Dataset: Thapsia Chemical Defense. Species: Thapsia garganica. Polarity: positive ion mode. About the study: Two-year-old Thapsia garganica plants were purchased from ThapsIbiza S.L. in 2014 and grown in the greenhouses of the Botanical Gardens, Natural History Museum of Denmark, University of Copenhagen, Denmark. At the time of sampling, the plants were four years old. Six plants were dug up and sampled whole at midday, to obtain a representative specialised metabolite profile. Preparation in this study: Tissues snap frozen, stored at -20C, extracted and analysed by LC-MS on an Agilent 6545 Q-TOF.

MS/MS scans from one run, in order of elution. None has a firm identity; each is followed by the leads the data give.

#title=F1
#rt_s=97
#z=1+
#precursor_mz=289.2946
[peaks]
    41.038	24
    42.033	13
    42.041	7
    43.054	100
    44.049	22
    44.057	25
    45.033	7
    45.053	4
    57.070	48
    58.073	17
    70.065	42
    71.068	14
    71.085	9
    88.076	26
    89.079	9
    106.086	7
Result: Small ions: 88.076 C4H10NO+, 71.085 C5H11+, 70.065 C4H8N+, 57.070 C4H9+, 45.033 C2H5O+, 44.049 C2H6N+, 43.054 C3H7+, 42.033 C2H4N+, 41.038 C3H5+. Often a marker: 70.065 (proline immonium); isomers are possible.

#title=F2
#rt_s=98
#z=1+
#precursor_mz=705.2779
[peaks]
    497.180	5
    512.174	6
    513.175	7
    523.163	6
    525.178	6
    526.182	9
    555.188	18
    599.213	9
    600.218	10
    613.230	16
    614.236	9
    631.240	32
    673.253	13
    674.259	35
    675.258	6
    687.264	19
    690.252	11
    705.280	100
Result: Neutral losses: H2O to 687.264, CH4O to 673.253. Ranked ion formulas (unconfirmed): C41H41N2O9+, score 0.11.

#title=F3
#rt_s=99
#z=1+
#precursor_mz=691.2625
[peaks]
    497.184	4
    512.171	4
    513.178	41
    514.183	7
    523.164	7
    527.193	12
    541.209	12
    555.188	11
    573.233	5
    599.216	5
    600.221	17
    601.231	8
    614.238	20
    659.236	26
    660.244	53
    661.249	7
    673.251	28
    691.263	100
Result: Neutral losses: H2O to 673.251, CH4O to 659.236. Ranked ion formulas (unconfirmed): C34H43O15+, score 0.69. Top candidate: [M+H]+ of C34H42O15. Assuming C34H43O15+: main product ions: 673.251 C34H41O14+, 659.236 C33H39O14+, 601.231 C31H37O12+, 573.233 C30H37O11+, 555.188 C29H31O11+, 523.164 C21H31O15+, 513.178 C20H33O15+, 497.184 C20H33O14+.

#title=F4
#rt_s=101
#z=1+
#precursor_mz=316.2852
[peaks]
    41.038	17 (C3H5+)
    43.053	85 (C3H7+)
    44.049	15 (C2H6N+)
    45.033	10 (C2H5O+)
    56.049	23 (C3H6N+)
    57.070	57 (C4H9+)
    60.044	12 (C2H6NO+)
    70.065	16 (C4H8N+)
    71.085	14 (C5H11+)
    74.060	42 (C3H8NO+)
    88.075	100 (C4H10NO+)
    88.123	4
    106.086	5 (C4H12NO2+)
Result: Ion C18H38NO3+, likely [M+H]+ of C18H37NO3; structure open. Confidence 0.77.

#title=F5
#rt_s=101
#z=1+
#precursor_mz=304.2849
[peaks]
    56.049	16 (C3H6N+)
    57.069	21 (C4H9+)
    58.065	15 (C3H8N+)
    60.044	4 (C2H6NO+)
    71.085	12 (C5H11+)
    74.060	20 (C3H8NO+)
    85.101	8 (C6H13+)
    86.059	5 (C4H8NO+)
    88.076	11 (C4H10NO+)
    118.086	9 (C5H12NO2+)
    122.081	30 (C4H12NO3+)
    256.264	98 (C16H34NO+)
    257.266	5
    286.274	4 (C17H36NO2+)
    304.285	100 (precursor)
Result: [M+H]+ of C17H37NO3; a weak lead is N,N-bis(2-hydroxyethyl)tridecan-1-amine oxide, CCCCCCCCCCCCC[N+]([O-])(CCO)CCO or something close to it. Confidence 0.55.
Chance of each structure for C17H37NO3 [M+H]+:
0.55 N,N-bis(2-hydroxyethyl)tridecan-1-amine oxide, CCCCCCCCCCCCC[N+]([O-])(CCO)CCO
0.45 not listed

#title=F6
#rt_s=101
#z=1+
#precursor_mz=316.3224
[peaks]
    43.054	9 (C3H7+)
    57.070	20 (C4H9+)
    60.044	7 (C2H6NO+)
    70.065	3 (C4H8N+)
    71.085	15 (C5H11+)
    74.059	8 (C3H8NO+)
    85.101	8 (C6H13+)
    88.075	39 (C4H10NO+)
    106.086	44 (C4H12NO2+)
    134.081	4
    256.263	61 (C16H34NO+)
    257.267	3
    316.321	100 (precursor)
Result: Ion C19H42NO2+, likely [M+H]+ of C19H41NO2; structure open. Class: Organonitrogen compounds. Confidence 0.86.
Chance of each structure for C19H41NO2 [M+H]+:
0.30 2-[2-hydroxyethyl(pentadecyl)amino]ethanol, CCCCCCCCCCCCCCCN(CCO)CCO
0.70 not listed

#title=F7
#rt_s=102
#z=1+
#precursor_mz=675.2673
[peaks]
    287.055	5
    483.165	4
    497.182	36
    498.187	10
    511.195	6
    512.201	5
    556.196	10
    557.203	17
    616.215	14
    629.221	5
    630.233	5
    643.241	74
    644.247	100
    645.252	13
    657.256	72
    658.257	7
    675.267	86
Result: Neutral losses: H2O to 657.256, CH4O to 643.241. Ranked ion formulas (unconfirmed): C34H43O14+, score 0.56. Top candidate: [M+H]+ of C34H42O14. Assuming C34H43O14+: peaks explained: 657.256 C34H41O13+, 643.241 C33H39O13+, 629.221 C32H37O13+, 557.203 C29H33O11+, 511.195 C28H31O9+, 483.165 C26H27O9+, 287.055 C15H11O6+.

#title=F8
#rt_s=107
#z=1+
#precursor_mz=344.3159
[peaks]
    41.037	27 (C3H5+)
    43.054	93 (C3H7+)
    45.033	14 (C2H5O+)
    56.049	37 (C3H6N+)
    56.965	8
    57.034	9 (C3H5O+)
    57.069	87 (C4H9+)
    61.028	9 (C2H5O2+)
    67.053	10 (C5H7+)
    69.070	19 (C5H9+)
    71.085	30 (C5H11+)
    74.060	98 (C3H8NO+)
    79.054	19 (C6H7+)
    88.076	100 (C4H10NO+)
    98.975	9
    112.991	22
    116.070	23 (C5H10NO2+)
    131.001	31
Result: Ion C20H42NO3+, likely [M+H]+ of C20H41NO3; structure open. Confidence 0.79.

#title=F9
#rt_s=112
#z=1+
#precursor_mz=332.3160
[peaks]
    41.037	8 (C3H5+)
    43.054	36 (C3H7+)
    44.049	14 (C2H6N+)
    55.053	4 (C4H7+)
    56.049	28 (C3H6N+)
    57.070	32 (C4H9+)
    58.065	11 (C3H8N+)
    71.085	6 (C5H11+)
    74.059	14 (C3H8NO+)
    88.075	100 (C4H10NO+)
    118.087	14 (C5H12NO2+)
    284.297	5
Result: Ion C19H42NO3+, likely [M+H]+ of C19H41NO3; structure open. Confidence 0.86.
Chance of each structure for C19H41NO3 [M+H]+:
0.16 CCCCCCCCCCCCCCC[N+]([O-])(CCO)CCO (in silico)
0.84 not listed

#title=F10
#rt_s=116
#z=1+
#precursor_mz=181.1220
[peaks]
    41.039	27 (C3H5+)
    55.054	22 (C4H7+)
    56.963	19
    73.047	21
    75.025	22
    93.069	26 (C7H9+)
    95.086	42 (C7H11+)
    97.064	23 (C6H9O+)
    105.069	17 (C8H9+)
    107.085	100 (C8H11+)
    111.042	18
    119.087	20
    121.102	31 (C9H13+)
    125.061	18
    135.117	89 (C10H15+)
    145.101	19 (C11H13+)
    163.111	41 (C11H15O+)
    181.122	76 (precursor)
Result: Likely Dihydroactinidiolide, CC1(C)CCCC2(C)OC(=O)C=C12 (C11H16O2, [M+H]+). Confidence 0.78.
Chance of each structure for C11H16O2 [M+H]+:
0.78 Dihydroactinidiolide, CC1(C)CCCC2(C)OC(=O)C=C12
0.10 4-(4-methylpent-3-enyl)-2,3-dihydropyran-6-one, CC(C)=CCCC1=CC(=O)OCC1
0.12 not listed

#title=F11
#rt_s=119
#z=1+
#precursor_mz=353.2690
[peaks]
    81.070	8 (C6H9+)
    95.085	11 (C7H11+)
    97.102	5 (C7H13+)
    109.101	9 (C8H13+)
    121.101	9 (C9H13+)
    123.116	8 (C9H15+)
    135.116	5 (C10H15+)
    147.116	4 (C11H15+)
    149.132	9 (C11H17+)
    159.116	6 (C12H15+)
    161.132	6 (C12H17+)
    163.147	8 (C12H19+)
    173.132	8 (C13H17+)
    177.163	8 (C13H21+)
    243.211	32 (C18H27+)
    261.221	100 (C18H29O+)
    335.258	21 (C21H35O3+)
    353.269	53 (precursor)
Result: A weak lead: MG 18:3, C21H36O4, [M+H]+. Confidence 0.52.

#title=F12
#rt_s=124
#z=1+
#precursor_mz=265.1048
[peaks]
    67.055	22 (C5H7+)
    67.095	1
    79.055	13
    79.081	1
    81.033	10 (C5H5O+)
    81.052	1
    93.069	21 (C7H9+)
    93.115	1
    95.085	9 (C7H11+)
    133.102	9 (C10H13+)
    134.178	1
    135.115	5
    137.917	14
    149.097	5
    149.132	1
    166.029	3
    193.081	10
    265.104	100 (precursor)
Result: Ion formula probably C12H18NaO5+. Confidence 0.75.

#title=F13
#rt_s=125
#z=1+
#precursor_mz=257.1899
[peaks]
    43.018	100 (C2H3O+)
    43.053	22 (C3H7+)
    44.049	11
    67.054	22 (C5H7+)
    77.038	37 (C6H5+)
    79.054	21 (C6H7+)
    91.053	82 (C7H7+)
    93.070	12 (C7H9+)
    95.050	14 (C6H7O+)
    105.069	67 (C8H9+)
    107.086	26 (C8H11+)
    109.064	15 (C7H9O+)
    128.061	12 (C10H8+•)
    141.069	27 (C11H9+)
    145.102	20 (C11H13+)
    153.071	13
    157.099	12
    227.084	11
Result: Ion formula probably C18H25O+. Confidence 0.86.
Chance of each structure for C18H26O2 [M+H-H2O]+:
0.22 Nandrolone, CC12CCC3C4CCC(=O)C=C4CCC3C1CCC2O
0.78 not listed

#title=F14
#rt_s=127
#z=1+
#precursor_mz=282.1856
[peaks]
    117.056	11 (C8H7N+•)
    130.064	16 (C9H8N+)
    168.080	32 (C12H10N+)
    180.081	23 (C13H10N+)
    182.060	14 (C12H8NO+)
    182.096	100 (C13H12N+)
    184.113	20 (C13H14N+)
    194.096	31 (C14H12N+)
    196.076	17 (C13H10NO+)
    196.111	97 (C14H14N+)
    197.084	13 (C13H11NO+•)
    210.091	32 (C14H12NO+)
    210.126	29 (C15H16N+)
    211.098	13 (C14H13NO+•)
    224.107	12 (C15H14NO+)
    252.174	15 (C18H22N+)
    254.190	34 (C18H24N+)
    282.185	54 (precursor)
Result: Ion C19H24NO+, likely [M+H]+ of C19H23NO; structure open. Confidence 0.83.

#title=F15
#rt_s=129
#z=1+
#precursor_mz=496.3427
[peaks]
    41.037	6 (C3H5+)
    43.054	16 (C3H7+)
    57.069	33 (C4H9+)
    70.065	13 (C4H8N+)
    71.085	5 (C5H11+)
    85.101	5 (C6H13+)
    88.075	67 (C4H10NO+)
    102.091	24 (C5H12NO+)
    152.059	4
    153.099	4
    182.095	4 (C13H12N+)
    209.059	100 (C14H9O2+)
    210.062	8
    253.086	12 (C16H13O3+)
    270.279	92 (C17H36NO+)
    271.284	6
    278.131	4
    317.176	4 (C19H25O4+)
Result: Ion C31H46NO4+, likely [M+H]+ of C31H45NO4; structure open. Confidence 0.81.

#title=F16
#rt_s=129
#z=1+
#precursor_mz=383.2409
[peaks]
    55.054	10 (C4H7+)
    67.055	35 (C5H7+)
    79.053	15 (C6H7+)
    81.071	10
    97.064	11 (C6H9O+)
    109.101	46 (C8H13+)
    110.102	11
    117.068	14 (C9H9+)
    145.102	14 (C11H13+)
    176.082	11 (C11H12O2+•)
    194.049	10
    219.175	13
    237.161	13
    264.100	11
    267.072	10
    267.092	15
    315.164	9
    383.240	100 (precursor)
Result: A weak lead: MG 16:1;O2, C19H36O6, [M+Na]+. This ion alone may not settle the call. Confidence 0.55.

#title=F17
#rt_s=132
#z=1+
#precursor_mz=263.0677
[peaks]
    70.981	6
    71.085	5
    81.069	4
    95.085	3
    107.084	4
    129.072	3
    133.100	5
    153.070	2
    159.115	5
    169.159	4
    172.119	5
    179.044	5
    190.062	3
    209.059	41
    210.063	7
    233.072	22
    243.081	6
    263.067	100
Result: Ion formula C15H12NaO3+; adduct and structure open. This scan alone may not settle the call.

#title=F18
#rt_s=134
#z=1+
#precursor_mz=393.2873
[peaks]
    57.069	100 (C4H9+ (*C(C)(C)C))
    125.071	6 (C6H9N2O+)
    126.055	6 (C6H8NO2+)
    208.144	5 (C11H18N3O+)
    209.129	22 (C11H17N2O2+)
    218.128	12 (C12H16N3O+)
    219.113	4 (C12H15N2O2+)
    275.175	18 (C16H23N2O2+ (*c1cc(NC(=O)C(C)(C)C)cc(NC(=O)C(C)(C)C)c1))
    292.202	16 (C16H26N3O2+ (*Nc1cc(NC(=O)C(C)(C)C)cc(NC(=O)C(C)(C)C)c1))
    293.186	14 (C16H25N2O3+)
    302.186	25 (C19H26O3+•)
    376.259	17 (C21H34N3O3+)
Result: Likely CC(C)(C)C(=O)Nc1cc(NC(=O)C(C)(C)C)cc(NC(=O)C(C)(C)C)c1 (C21H33N3O3, [M+NH4]+). Confidence 0.71.
Chance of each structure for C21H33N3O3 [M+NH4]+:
0.71 CC(C)(C)C(=O)Nc1cc(NC(=O)C(C)(C)C)cc(NC(=O)C(C)(C)C)c1
0.04 CC(C)(C)C(=O)Nc1cccc(NC(=O)C(C)(C)C)c1NC(=O)C(C)(C)C
0.25 not listed

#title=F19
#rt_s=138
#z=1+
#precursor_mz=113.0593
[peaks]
    55.018	100 (C3H3O+)
    55.045	5
    55.057	5
    56.964	31
    72.937	30
Result: Ion formula probably C6H9O2+. Confidence 0.60.

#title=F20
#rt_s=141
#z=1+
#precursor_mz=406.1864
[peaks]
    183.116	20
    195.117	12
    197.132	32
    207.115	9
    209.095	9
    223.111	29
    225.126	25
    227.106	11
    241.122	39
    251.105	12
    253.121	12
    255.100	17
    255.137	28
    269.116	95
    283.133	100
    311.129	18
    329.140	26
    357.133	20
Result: Reads as calcium adduct ion (CaC17H34O8+). Confidence 0.86.

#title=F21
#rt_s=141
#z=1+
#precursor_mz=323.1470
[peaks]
    43.017	82 (C2H3O+)
    43.048	6
    49.950	7
    71.049	28 (C4H7O+)
    77.039	48 (C6H5+)
    81.033	33 (C5H5O+)
    81.068	10
    98.975	37
    131.910	24
    132.055	75
    132.114	4
    147.081	100 (C10H11O+)
    147.140	7
    184.036	71 (C8H8O5+•)
    184.070	8
    194.023	62
Result: Ion formula probably C15H24NaO6+. This scan alone may not settle the call. Confidence 0.72.
Chance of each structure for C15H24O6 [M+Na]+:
0.29 2-[2-(2-prop-2-enoyloxypropoxy)propoxy]propyl prop-2-enoate, C=CC(=O)OCC(C)OCC(C)OCC(C)OC(=O)C=C
0.03 C=CC(=O)OCCOCC(C)(C)COCCOC(=O)C=C
0.68 not listed

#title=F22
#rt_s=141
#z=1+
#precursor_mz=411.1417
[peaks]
    77.038	4 (C6H5+)
    350.303	4
    367.152	87 (C20H24NaO5+)
    368.155	12
    411.141	100 (precursor)
Result: Ion formula probably C21H24NaO7+. This scan alone may not settle the call. Confidence 0.72.
Chance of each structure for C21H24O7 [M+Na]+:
0.07 Suksdorfin, CC(=O)OC1C(OC(=O)CC(C)C)c2c(ccc3ccc(=O)oc23)OC1(C)C
0.03 CCC(C)C(=O)OC1C(OC(C)=O)c2c(ccc3ccc(=O)oc23)OC1(C)C
0.90 not listed

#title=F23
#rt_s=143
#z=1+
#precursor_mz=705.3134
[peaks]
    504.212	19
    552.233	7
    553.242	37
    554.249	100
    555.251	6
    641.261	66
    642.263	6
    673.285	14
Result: Neutral losses: CH4O to 673.285. Ranked ion formulas (unconfirmed): C38H49N4O5S2+, score 0.20.

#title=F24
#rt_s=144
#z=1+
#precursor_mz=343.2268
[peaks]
    43.017	44 (C2H3O+)
    53.038	32 (C4H5+)
    55.054	32 (C4H7+)
    57.033	32 (C3H5O+)
    67.054	100 (C5H7+)
    77.039	44 (C6H5+)
    79.054	32 (C6H7+)
    81.068	33
    91.054	76 (C7H7+)
    93.070	87 (C7H9+)
    95.049	30 (C6H7O+)
    95.085	46 (C7H11+)
    105.069	44 (C8H9+)
    107.050	31 (C7H7O+)
    107.086	26 (C8H11+)
    117.071	35
    130.077	35 (C10H10+•)
    159.116	25 (C12H15+)
Result: Ion C22H31O3+, likely [M+H]+ of C22H30O3; structure open. Confidence 0.84.
Chance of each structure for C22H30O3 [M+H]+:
0.08 CC1CC2=CC(=O)CCC2C2CCC3(C)C(CCC34CCC(=O)O4)C12
0.06 C=C1CC2C(CCC3(C)C2CCC3(O)C(C)=O)C2(C)CCC(=O)C=C12
0.05 Trimegestone, CC(O)C(=O)C1(C)CCC2C3CCC4=CC(=O)CCC4=C3CCC21C
0.03 danazol-m, C#CC1(O)CCC2C3CCC4=CC(=O)C(CO)CC4(C)C3CCC21C
0.78 not listed

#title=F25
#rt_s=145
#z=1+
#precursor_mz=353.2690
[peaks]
    41.038	11 (C3H5+)
    55.054	19 (C4H7+)
    67.054	74 (C5H7+)
    69.070	11 (C5H9+)
    77.038	9 (C6H5+)
    79.055	47 (C6H7+)
    81.069	100 (C6H9+)
    91.053	31 (C7H7+)
    93.069	44 (C7H9+)
    95.085	36 (C7H11+)
    105.070	19 (C8H9+)
    107.085	14 (C8H11+)
    109.100	13 (C8H13+)
    117.070	12 (C9H9+)
    119.086	7 (C9H11+)
    121.100	12 (C9H13+)
    133.101	7 (C10H13+)
    173.131	9 (C13H17+)
Result: Probably MG 18:3, C21H36O4, as [M+H]+. Confidence 0.78.
